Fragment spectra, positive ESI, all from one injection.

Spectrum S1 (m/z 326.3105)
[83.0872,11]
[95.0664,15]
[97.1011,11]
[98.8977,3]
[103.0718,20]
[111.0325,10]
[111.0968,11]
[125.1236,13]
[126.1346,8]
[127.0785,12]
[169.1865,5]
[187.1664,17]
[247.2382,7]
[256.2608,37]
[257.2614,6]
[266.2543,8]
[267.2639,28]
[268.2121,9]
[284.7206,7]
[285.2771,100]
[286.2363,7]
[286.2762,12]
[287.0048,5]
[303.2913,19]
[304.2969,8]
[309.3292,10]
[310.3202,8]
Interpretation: Fragments with one fitting formula: 97.1011 C7H13+, 83.0872 C6H11+. Formula: undetermined. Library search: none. tR 8.2 min.

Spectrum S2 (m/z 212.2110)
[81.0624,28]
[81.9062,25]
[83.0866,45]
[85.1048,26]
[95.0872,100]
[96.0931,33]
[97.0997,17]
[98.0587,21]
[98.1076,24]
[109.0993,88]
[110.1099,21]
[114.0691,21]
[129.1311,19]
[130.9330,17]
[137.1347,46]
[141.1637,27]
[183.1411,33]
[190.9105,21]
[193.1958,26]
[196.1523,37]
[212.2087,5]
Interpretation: Fragments with one fitting formula: 141.1637 C10H21+, 97.0997 C7H13+, 83.0866 C6H11+. Formula: undetermined. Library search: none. tR 7.0 min.

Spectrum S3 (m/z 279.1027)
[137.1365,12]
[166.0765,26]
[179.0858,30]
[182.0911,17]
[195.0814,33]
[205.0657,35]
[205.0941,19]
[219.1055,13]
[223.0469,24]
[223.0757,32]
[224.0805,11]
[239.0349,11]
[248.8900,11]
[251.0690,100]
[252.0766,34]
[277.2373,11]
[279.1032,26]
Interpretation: Candidate ion formulas, none certain: C18H15O3+ 0.42. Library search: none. tR 5.9 min.

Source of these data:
Organism or sample type: Staphylococcus hominis
Instrument: maXis
Study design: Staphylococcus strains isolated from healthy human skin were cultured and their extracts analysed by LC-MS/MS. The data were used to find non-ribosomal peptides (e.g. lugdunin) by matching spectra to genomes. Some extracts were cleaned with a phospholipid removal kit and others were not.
This injection: extract: methanol; material: bacterial culture supernatant extract; setting: healthy human skin isolate; medium: Tryptic Soy Broth
Project: Staphylococcus healthy skin isolates
